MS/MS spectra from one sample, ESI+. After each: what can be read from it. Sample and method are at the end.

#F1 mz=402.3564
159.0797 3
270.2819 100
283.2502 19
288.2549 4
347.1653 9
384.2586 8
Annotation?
Tentative composition C23H48NO4+. A better scan would help confirm this. Some main peaks are unassigned, so the spectrum may be mixed. RT = 23.0 min

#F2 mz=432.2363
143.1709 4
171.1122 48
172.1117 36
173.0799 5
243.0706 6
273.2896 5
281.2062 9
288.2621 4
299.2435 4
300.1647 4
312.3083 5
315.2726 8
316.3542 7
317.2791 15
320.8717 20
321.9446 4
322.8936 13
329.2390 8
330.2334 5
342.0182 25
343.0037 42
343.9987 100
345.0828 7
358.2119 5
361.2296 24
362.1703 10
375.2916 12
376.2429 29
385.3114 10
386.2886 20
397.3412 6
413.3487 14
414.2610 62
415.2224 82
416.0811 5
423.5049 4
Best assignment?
Fragments with one fitting formula: 172.1117 C12H14N+, 171.1122 C8H15N2O2+. RT = 23.1 min

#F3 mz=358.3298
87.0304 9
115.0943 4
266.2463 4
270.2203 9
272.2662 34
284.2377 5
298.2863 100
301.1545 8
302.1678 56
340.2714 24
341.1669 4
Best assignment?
The ion is C21H44NO3+. A better scan would help confirm this. RT = 23.4 min

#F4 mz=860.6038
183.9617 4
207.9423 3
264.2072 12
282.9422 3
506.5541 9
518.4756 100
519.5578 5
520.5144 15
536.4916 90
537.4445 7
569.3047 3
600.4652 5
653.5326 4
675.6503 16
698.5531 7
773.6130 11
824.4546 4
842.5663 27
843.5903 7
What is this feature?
Tentatively the lipid Hex2Cer 34:2;O2 (C46H85NO13, [M+H]+). A better scan would help confirm this. RT = 23.2 min

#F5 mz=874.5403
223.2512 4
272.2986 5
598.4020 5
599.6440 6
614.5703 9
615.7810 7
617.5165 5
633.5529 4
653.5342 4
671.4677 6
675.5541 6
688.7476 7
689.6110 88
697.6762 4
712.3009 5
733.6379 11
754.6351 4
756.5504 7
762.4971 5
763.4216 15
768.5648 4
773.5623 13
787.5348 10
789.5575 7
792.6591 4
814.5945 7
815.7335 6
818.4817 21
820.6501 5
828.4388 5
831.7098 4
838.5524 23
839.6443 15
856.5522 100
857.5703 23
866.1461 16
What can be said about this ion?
Tentative composition C45H81NO13P+. Another ion of the same compound would help confirm this. RT = 23.3 min

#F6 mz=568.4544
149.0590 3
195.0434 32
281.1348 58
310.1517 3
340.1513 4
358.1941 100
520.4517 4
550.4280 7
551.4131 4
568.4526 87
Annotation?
Tentative composition C33H62NO6+. A better scan would help confirm this. RT = 23.2 min

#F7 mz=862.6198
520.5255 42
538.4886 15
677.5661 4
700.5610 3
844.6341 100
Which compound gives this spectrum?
Tentative composition C46H88NO13+. A better scan would help confirm this. Some main peaks are unassigned, so the spectrum may be mixed. RT = 23.5 min

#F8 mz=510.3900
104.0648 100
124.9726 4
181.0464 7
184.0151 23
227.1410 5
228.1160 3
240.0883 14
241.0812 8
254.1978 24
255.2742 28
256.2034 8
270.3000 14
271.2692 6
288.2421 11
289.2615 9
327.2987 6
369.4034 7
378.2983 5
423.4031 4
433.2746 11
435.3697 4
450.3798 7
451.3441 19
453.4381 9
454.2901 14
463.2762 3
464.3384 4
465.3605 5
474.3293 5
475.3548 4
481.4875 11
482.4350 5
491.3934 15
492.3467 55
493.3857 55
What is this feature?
Tentative composition C26H57NO6P+. A better scan would help confirm this. RT = 23.3 min

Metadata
Source: Homo sapiens
MS platform: LTQ Orbitrap Velos
Preparation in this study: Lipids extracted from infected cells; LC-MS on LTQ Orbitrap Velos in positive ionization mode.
Time: 72 h post-infection
Material: cells
Treatment: icSARS-CoV delta ORF6 mutant infection
Method: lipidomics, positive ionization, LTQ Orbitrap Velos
Strain: 2B4
Dose: MOI 5
Title: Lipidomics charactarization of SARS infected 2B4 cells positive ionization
